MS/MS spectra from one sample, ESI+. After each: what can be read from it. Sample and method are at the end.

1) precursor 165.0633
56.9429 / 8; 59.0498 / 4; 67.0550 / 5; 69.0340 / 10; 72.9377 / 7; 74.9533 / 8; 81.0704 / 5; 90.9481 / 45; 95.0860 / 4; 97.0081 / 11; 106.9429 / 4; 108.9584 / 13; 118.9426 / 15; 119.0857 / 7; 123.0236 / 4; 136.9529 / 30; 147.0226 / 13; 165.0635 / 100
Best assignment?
The ion is C6H10N2NaO2+. Another ion of the same compound would help confirm this. Much of the strong signal is not assigned to this ion. RT 2.8 min.

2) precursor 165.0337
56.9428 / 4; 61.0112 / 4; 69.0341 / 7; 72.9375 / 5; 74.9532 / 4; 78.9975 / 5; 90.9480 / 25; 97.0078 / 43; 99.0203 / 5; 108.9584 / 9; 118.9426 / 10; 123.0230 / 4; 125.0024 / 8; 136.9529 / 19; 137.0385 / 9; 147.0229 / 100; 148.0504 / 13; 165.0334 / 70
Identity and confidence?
Mass differences fit H2O to 147.0229. By mass alone: 69.0341 C4H5O+. No formula scored well. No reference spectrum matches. RT 2.6 min.

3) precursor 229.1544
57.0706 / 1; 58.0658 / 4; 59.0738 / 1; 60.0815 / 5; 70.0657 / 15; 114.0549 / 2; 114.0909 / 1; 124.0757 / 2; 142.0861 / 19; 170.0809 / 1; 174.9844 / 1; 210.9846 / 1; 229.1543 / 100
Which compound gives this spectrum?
Likely Tmap, CC(C(=O)N1CCCC1C(=O)[O-])[N+](C)(C)C (C11H21N2O3, [M]+). Class: Carboxylic acids and derivatives. Estimated probability 0.70. RT 3.1 min.
Peaks:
58.0658 C3H8N+
60.0815 C3H10N+ protonated trimethylamine
70.0657 C4H8N+ pyrrolinium (proline/pyrrolidine immonium)
114.0549 C5H8NO2+
124.0757 C7H10NO+
142.0861 C7H12NO2+ loss of C4H9NO
170.0809 C8H12NO3+ loss of C3H9N
229.1543 C11H21N2O3+ (precursor)
Possible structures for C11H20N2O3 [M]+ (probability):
0.70 Tmap, CC(C(=O)N1CCCC1C(=O)[O-])[N+](C)(C)C
0.30 none of these

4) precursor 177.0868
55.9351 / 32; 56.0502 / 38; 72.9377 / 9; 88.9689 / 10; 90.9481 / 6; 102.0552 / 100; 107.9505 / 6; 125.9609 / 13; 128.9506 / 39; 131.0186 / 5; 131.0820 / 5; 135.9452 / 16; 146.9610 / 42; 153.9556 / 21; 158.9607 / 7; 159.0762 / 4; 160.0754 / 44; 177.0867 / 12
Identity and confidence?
Tentatively Ethylenediaminediacetic acid, O=C(O)CNCCNCC(=O)O (C6H12N2O4, [M+H]+). Much of the strong signal is not assigned to this ion. RT 3.1 min.

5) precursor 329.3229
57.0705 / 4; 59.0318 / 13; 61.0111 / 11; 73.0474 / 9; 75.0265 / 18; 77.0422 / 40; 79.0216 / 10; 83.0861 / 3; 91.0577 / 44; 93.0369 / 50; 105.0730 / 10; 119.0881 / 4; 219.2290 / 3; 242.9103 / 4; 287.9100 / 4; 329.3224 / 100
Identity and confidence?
By mass alone: 83.0861 C6H11+, 57.0705 C4H9+. No formula scored well. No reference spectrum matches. RT 3.2 min.

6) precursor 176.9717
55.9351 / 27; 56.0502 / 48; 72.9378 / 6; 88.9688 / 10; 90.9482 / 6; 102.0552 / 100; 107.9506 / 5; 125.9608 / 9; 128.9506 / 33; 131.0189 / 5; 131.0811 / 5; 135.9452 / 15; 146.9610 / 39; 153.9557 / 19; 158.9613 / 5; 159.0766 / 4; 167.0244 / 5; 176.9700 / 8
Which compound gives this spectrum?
Likely iron adduct ion: FeC3H7NO4+. This scan alone may not settle the call. Estimated probability 0.92. RT 2.8 min.

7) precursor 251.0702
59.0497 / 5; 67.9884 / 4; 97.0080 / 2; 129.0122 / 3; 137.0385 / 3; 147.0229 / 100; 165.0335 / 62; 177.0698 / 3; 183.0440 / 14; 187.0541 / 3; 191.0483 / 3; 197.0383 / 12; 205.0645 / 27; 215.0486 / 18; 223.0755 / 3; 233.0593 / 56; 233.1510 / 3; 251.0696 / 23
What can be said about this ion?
Mass differences fit H2O to 233.0593, CH2O2 to 205.0645, 3 H2O to 197.0383. By mass alone: 59.0497 C3H7O+. Tentative formulas, best first: C8H15N2O5S+ (85% of fragment height). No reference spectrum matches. RT 2.6 min.

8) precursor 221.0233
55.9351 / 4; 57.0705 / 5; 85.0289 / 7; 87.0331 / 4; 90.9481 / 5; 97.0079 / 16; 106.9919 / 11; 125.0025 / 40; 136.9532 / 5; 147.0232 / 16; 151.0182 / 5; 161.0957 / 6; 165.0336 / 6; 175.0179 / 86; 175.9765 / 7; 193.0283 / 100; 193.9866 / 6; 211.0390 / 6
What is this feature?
Mass differences fit CO to 193.0283, CH2O2 to 175.0179, C2H2O3 to 147.0232. Tentative formulas, best first: C6H9N2O5S+ (65% of fragment height). Top candidate: [M+H]+ of C6H8N2O5S. Under C6H9N2O5S+: peaks explained: 193.0283 C5H9N2O4S+, 175.0179 C5H7N2O3S+, 165.0336 C4H9N2O3S+, 151.0182 C3H7N2O3S+, 147.0232 C4H7N2O2S+, 85.0289 C4H5O2+, 57.0705 C4H9+. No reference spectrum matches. RT 2.6 min.

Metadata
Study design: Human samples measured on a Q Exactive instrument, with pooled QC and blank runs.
Run type: pooled QC
Method: Q Exactive
Title: data grenoble-08-06-2020-blabla
Keywords: chu
